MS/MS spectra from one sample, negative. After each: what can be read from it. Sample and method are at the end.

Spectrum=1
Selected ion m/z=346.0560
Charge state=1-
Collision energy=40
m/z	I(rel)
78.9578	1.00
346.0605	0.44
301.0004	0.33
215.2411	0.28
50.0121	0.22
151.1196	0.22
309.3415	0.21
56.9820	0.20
C10H13N5O7P-; most likely C10H14N5O7P as [M-H]-. No structure assigned. It comes off at 238 s.

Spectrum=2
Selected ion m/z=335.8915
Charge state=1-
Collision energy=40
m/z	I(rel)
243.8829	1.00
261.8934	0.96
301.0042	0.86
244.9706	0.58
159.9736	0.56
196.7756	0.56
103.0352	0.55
Reads as inorganic or metal-containing ion. It comes off at 238 s.

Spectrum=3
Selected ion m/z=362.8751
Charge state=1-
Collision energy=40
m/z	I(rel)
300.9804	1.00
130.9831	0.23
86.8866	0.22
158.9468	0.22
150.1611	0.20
Reads as inorganic or metal-containing ion. The spectrum may be mixed. It comes off at 236 s.

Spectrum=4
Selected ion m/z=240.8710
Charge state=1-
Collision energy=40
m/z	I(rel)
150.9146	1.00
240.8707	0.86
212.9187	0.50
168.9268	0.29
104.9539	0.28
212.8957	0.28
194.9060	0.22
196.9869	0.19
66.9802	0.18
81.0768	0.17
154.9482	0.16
Reads as inorganic or metal-containing ion. The spectrum may be mixed. It comes off at 238 s.

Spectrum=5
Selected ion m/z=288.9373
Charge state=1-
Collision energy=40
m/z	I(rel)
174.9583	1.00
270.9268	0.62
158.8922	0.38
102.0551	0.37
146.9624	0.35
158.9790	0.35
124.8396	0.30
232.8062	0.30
Reads as inorganic or metal-containing ion. It comes off at 236 s.

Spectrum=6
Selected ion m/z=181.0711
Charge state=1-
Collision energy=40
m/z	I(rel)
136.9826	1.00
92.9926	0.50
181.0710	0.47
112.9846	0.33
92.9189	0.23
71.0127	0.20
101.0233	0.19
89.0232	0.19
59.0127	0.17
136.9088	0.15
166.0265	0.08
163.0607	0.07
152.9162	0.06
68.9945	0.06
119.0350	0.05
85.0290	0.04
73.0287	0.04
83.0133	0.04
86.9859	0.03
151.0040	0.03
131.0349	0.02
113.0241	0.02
Composition C6H13O6-; not identified further. This scan alone may not settle the call. Much of the strong signal is not assigned to this ion. The spectrum may be mixed. It comes off at 235 s.

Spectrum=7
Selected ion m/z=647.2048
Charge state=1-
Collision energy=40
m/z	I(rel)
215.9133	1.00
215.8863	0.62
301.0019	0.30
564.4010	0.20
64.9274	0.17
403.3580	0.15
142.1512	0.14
Best ion formula, uncertain: C24H39O20-. This scan alone may not settle the call. Much of the strong signal is not assigned to this ion. It comes off at 237 s.

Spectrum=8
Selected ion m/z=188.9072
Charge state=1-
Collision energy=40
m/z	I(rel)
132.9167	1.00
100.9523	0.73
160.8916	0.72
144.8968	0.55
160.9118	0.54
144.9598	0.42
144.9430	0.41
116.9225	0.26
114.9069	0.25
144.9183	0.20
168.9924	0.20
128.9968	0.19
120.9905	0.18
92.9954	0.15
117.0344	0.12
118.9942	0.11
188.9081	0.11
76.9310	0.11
Reads as inorganic or metal-containing ion. The spectrum may be mixed. It comes off at 236 s.

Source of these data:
Source: Triticum aestivum
Acquired on: Thermo Q Exactive HF-X Orbitrap
This injection: strain: Zhengmai 7698; method: negative polarity, C18; extract: 80% methanol; material: grain; sample source: wheat grains; chromatography: Reversed phase; Thermo Hypersil GOLD C18 (100 x 2.1mm, 1.9um)
Data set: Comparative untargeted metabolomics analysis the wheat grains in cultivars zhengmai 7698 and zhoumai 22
